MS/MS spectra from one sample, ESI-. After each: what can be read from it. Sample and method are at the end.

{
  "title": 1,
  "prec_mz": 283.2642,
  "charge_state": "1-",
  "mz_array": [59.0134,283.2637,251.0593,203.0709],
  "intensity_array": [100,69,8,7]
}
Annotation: C18H35O2-; most likely C18H36O2 as [M-H]-. No structure assigned. Retention time: 0.9 min. Energy setting: 35.
Possible structures for C18H36O2 [M-H]- (probability): Palmityl acetate, CCCCCCCCCCCCCCCCOC(C)=O (21%); something else (79%)
Peaks: 59.0134 = C2H3O2-; 283.2637 = precursor

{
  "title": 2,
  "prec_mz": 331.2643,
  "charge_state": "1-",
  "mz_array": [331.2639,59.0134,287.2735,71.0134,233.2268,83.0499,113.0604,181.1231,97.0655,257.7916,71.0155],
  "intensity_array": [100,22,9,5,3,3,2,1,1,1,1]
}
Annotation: Tentatively the lipid FA 22:4 (C22H36O2, [M-H]-). Retention time: 1.0 min. Energy setting: 35.
Peaks: 59.0134 = C2H3O2-; 71.0134 = C3H3O2-; 83.0499 = C5H7O-; 97.0655 = C6H9O-; 113.0604 = C6H9O2-; 181.1231 = C11H17O2-; 233.2268 = C17H29-; 287.2735 = C21H35-; 331.2639 = precursor

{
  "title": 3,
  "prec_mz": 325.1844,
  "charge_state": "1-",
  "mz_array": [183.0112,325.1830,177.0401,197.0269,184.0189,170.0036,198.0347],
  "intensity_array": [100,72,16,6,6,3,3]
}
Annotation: Tentatively 4-dodecan-6-ylbenzenesulfonic acid, CCCCCCC(CCCCC)c1ccc(S(=O)(=O)O)cc1 or a related isomer (C18H30O3S, [M-H]-). Retention time: 0.9 min. Energy setting: 35.
Possible structures for C18H30O3S [M-H]- (probability): 4-dodecan-3-ylbenzenesulfonic acid, CCCCCCCCCC(CC)c1ccc(S(=O)(=O)O)cc1 (30%); 4-dodecan-2-ylbenzenesulfonic acid, CCCCCCCCCCC(C)c1ccc(S(=O)(=O)O)cc1 (9%); 4-dodecan-6-ylbenzenesulfonic acid, CCCCCCC(CCCCC)c1ccc(S(=O)(=O)O)cc1 (3%); 4-(4,6,8-trimethylnonan-3-yl)benzenesulfonic acid, CCC(c1ccc(S(=O)(=O)O)cc1)C(C)CC(C)CC(C)C (3%); something else (55%)
Peaks: 183.0112 = C8H7O3S-; 197.0269 = C9H9O3S-; 325.1830 = precursor

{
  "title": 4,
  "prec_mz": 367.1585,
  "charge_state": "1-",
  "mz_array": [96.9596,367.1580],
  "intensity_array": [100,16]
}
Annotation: Tentatively dehydroepiandrosterone sulfate, CC12CCC3C(CC=C4CC(OS(=O)(=O)O)CCC43C)C1CCC2=O (C19H28O5S, [M-H]-). Class: Steroids and steroid derivatives. A better scan would help confirm this. Retention time: 1.0 min. Energy setting: 35.
Possible structures for C19H28O5S [M-H]- (probability): dehydroepiandrosterone sulfate, CC12CCC3C(CC=C4CC(OS(=O)(=O)O)CCC43C)C1CCC2=O (55%); CC1CC2C(CC=C3CC(OS(=O)(=O)O)CCC32C)C2CCC(=O)C12 (7%); testosterone sulfate, CC12CCC(=O)C=C1CCC1C2CCC2(C)C(OS(=O)(=O)O)CCC12 (3%); something else (35%)
Peaks: 96.9596 = HO4S-; 367.1580 = precursor

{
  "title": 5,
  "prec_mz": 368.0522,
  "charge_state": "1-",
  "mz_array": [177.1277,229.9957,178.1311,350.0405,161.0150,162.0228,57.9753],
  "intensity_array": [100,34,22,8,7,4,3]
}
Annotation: Best ion formula, uncertain: C15H12F2N3O4S-. Possibly formed in the source. Much of the strong signal is not assigned to this ion. Retention time: 0.9 min. Energy setting: 35.

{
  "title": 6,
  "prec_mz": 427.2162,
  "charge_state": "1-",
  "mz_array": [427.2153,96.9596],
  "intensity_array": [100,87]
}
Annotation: Best ion formula, uncertain: C22H35O6S-. Retention time: 0.9 min. Energy setting: 35.
Peaks: 96.9596 = HO4S-; 427.2153 = precursor

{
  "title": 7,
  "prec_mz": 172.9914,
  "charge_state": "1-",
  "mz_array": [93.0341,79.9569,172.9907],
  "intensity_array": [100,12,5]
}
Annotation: Phenylsulfate, O=S(=O)(O)Oc1ccccc1; C6H6O4S, [M-H]-. No standard was run. Retention time: 0.9 min. Energy setting: 35.
Possible structures for C6H6O4S [M-H]- (probability): Phenylsulfate, O=S(=O)(O)Oc1ccccc1 (94%); something else (6%)
Peaks: 93.0341 = C6H5O-; 172.9907 = precursor

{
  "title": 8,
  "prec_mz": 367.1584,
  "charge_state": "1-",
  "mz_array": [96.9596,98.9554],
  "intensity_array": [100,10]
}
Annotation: Likely dehydroepiandrosterone sulfate, CC12CCC3C(CC=C4CC(OS(=O)(=O)O)CCC43C)C1CCC2=O or a close isomer (C19H28O5S, [M-H]-). Retention time: 1.0 min. Energy setting: 35.
Possible structures for C19H28O5S [M-H]- (probability): dehydroepiandrosterone sulfate, CC12CCC3C(CC=C4CC(OS(=O)(=O)O)CCC43C)C1CCC2=O (41%); CC1CC2C(CC=C3CC(OS(=O)(=O)O)CCC32C)C2CCC(=O)C12 (4%); something else (55%)
Peaks: 96.9596 = HO4S-

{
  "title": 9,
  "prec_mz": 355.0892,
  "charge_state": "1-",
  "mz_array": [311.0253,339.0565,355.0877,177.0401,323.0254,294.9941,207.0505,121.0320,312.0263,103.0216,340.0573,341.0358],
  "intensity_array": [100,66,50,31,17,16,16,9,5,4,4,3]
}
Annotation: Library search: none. Candidate ion formulas, none certain: C13H15N4O8- 0.19. Retention time: 0.9 min. Energy setting: 35.

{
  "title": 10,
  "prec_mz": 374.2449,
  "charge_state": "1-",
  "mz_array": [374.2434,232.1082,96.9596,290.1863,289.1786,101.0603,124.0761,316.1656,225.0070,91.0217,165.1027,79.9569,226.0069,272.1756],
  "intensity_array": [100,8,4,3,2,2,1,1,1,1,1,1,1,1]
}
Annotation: C21H32N3O3-; most likely C21H33N3O3 as [M-H]-. No structure assigned. Retention time: 1.0 min. Energy setting: 35.
Possible structures for C21H33N3O3 [M-H]- (probability): CC(C)(C)C(=O)Nc1cc(NC(=O)C(C)(C)C)cc(NC(=O)C(C)(C)C)c1 (26%); CC(C)(C)C(=O)Nc1ccc(NC(=O)C(C)(C)C)c(NC(=O)C(C)(C)C)c1 (8%); CC(C)CC(=O)Nc1cc(NC(=O)C(C)(C)C)cc(NC(=O)C(C)(C)C)c1 (4%); CC(C)(C)C(=O)Cc1nc(CC(=O)C(C)(C)C)nc(CC(=O)C(C)(C)C)n1 (in silico) (3%); N-[3,5-bis(2-methylbutanoylamino)phenyl]-2-methylbutanamide, CCC(C)C(=O)Nc1cc(NC(=O)C(C)CC)cc(NC(=O)C(C)CC)c1 (3%); something else (56%)
Peaks: 101.0603 = C5H9O2-; 124.0761 = C7H10NO-; 165.1027 = C9H13N2O-; 232.1082 = C12H14N3O2-; 272.1756 = C16H22N3O-; 289.1786 = C18H25O3-; 290.1863 = C16H24N3O2-; 316.1656 = C17H22N3O3-; 374.2434 = precursor

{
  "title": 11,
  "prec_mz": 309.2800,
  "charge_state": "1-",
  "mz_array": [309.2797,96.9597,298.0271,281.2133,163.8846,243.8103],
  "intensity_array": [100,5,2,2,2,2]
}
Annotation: Best ion formula, uncertain: C20H37O2-. Retention time: 1.0 min. Energy setting: 35.

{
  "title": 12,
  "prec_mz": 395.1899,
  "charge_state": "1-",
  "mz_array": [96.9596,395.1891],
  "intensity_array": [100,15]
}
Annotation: Tentatively pregnenolone sulfate, CC(=O)C1CCC2C3CC=C4CC(OS(=O)(=O)O)CCC4(C)C3CCC12C (C21H32O5S, [M-H]-). Class: Steroids and steroid derivatives. A better scan would help confirm this. Retention time: 0.9 min. Energy setting: 35.
Possible structures for C21H32O5S [M-H]- (probability): pregnenolone sulfate, CC(=O)C1CCC2C3CC=C4CC(OS(=O)(=O)O)CCC4(C)C3CCC12C (61%); something else (39%)
Peaks: 96.9596 = HO4S-; 395.1891 = precursor

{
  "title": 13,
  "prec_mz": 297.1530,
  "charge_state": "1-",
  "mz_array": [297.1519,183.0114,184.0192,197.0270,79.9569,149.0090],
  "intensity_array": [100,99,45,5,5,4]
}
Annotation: Tentatively 4-decan-3-ylbenzenesulfonic acid, CCCCCCCC(CC)c1ccc(S(=O)(=O)O)cc1 or a related isomer (C16H26O3S, [M-H]-). Class: Benzene and substituted derivatives. Retention time: 1.0 min. Energy setting: 35.
Possible structures for C16H26O3S [M-H]- (probability): 4-decan-2-ylbenzenesulfonic acid, CCCCCCCCC(C)c1ccc(S(=O)(=O)O)cc1 (23%); 4-decan-3-ylbenzenesulfonic acid, CCCCCCCC(CC)c1ccc(S(=O)(=O)O)cc1 (6%); C10-LAS, CCCCCCC(CCC)c1ccc(S(=O)(=O)O)cc1 (4%); 4-decan-5-ylbenzenesulfonic acid, CCCCCC(CCCC)c1ccc(S(=O)(=O)O)cc1 (4%); something else (63%)
Peaks: 183.0114 = C8H7O3S-; 184.0192 = C8H8O3S-•; 197.0270 = C9H9O3S-; 297.1519 = precursor

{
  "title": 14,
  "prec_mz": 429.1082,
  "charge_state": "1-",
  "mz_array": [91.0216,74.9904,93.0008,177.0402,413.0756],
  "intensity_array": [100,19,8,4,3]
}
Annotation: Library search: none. Candidate ion formulas, none certain: C16H21N4O8S- 0.40. Retention time: 0.9 min. Energy setting: 35.

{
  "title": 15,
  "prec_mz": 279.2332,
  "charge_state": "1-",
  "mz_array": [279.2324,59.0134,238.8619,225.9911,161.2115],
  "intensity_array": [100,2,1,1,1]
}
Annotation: Best ion formula, uncertain: C18H31O2-. Possibly formed in the source. Retention time: 1.0 min. Energy setting: 35.
Peaks: 59.0134 = C2H3O2-; 279.2324 = precursor

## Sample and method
Organism: Homo sapiens
Acquired on: Thermo Orbitrap Fusion Lumos Tribrid
Preparation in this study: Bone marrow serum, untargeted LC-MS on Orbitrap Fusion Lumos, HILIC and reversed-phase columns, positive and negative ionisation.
Method: HILIC negative
Treatment: CD19 CAR T cell therapy
Clinical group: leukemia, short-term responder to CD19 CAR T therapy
Time: day 28 after CAR T infusion
Material: bone marrow serum
Study: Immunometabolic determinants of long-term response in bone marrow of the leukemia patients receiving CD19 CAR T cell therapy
